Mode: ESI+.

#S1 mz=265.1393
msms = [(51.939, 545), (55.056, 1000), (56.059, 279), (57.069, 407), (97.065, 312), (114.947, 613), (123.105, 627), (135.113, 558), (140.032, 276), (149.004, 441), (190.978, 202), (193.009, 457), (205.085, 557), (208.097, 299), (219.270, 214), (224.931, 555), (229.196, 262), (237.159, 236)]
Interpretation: By mass alone: 97.065 C6H9O+, 57.069 C4H9+. No confident formula. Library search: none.

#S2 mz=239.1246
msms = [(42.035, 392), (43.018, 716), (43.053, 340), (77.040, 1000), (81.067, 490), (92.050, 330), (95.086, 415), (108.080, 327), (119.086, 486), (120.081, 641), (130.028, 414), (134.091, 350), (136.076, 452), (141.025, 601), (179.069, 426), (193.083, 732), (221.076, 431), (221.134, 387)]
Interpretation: Neutral losses: C2H6O to 193.083. By mass alone: 108.080 C7H10N+, 95.086 C7H11+, 43.053 C3H7+, 43.018 C2H3O+, 42.035 C2H4N+. No confident formula. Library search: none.

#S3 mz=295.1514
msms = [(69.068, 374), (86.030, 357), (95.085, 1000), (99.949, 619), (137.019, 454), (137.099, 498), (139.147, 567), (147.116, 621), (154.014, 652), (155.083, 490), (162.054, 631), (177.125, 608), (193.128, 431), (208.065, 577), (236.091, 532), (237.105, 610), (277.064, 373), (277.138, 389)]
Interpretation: By mass alone: 139.147 C10H19+. No confident formula. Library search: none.

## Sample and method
Source: Homo sapiens
Acquired on: 6545 Q-TOF LC/MS
Study: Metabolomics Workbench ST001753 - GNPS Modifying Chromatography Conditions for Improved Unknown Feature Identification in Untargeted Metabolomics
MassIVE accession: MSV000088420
